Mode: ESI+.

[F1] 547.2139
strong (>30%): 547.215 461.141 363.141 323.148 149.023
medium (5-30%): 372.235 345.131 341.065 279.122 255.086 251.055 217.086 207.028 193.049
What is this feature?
Ion C26H36NaO11+, likely [M+Na]+ of C26H36O11; structure open. tR 15.0 min.
Fragment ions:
- 149.023 C8H5O3+
- 193.049 C10H9O4+
- 207.028 C10H7O5+
- 217.086 C13H13O3+
- 251.055 C12H11O6+
- 255.086 C12H15O6+
- 279.122 C15H19O5+
- 323.148 C17H23O6+
- 345.131 C17H22NaO6+
- 363.141 C17H24NaO7+
- 547.215 C26H36NaO11+ precursor

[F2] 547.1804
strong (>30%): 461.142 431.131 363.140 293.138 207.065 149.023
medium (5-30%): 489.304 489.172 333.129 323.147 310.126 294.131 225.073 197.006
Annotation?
Ion formula probably C27H31O12+. This ion alone may not settle the call. tR 15.1 min.
Fragment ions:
- 149.023 C8H5O3+
- 207.065 C11H11O4+
- 293.138 C16H21O5+
- 323.147 C17H23O6+
- 431.131 C22H23O9+
- 461.142 C23H25O10+ (C4H6O2 lost)

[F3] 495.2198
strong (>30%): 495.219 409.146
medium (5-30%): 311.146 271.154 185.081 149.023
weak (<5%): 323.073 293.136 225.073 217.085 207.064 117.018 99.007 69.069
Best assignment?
Ion formula probably C23H36NaO10+. tR 14.7 min.
Fragment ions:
- 149.023 C8H5O3+
- 185.081 C9H13O4+
- 207.064 C11H11O4+
- 217.085 C13H13O3+
- 225.073 C9H14NaO5+
- 271.154 C14H23O5+
- 293.136 C14H22NaO5+
- 311.146 C14H24NaO6+
- 323.073 C13H16NaO8+
- 409.146 C18H26NaO9+ (C5H10O lost)
- 495.219 C23H36NaO10+ precursor

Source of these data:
Source given for the study: environmental samples
Instrument: Q Exactive
Preparation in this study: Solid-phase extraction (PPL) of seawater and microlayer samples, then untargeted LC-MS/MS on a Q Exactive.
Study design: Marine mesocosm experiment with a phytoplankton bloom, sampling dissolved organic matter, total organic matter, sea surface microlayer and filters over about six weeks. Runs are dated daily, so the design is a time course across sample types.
Sample: material: filter; setting: seaspray mesocosm; extract: solid-phase extraction (PPL)
Title: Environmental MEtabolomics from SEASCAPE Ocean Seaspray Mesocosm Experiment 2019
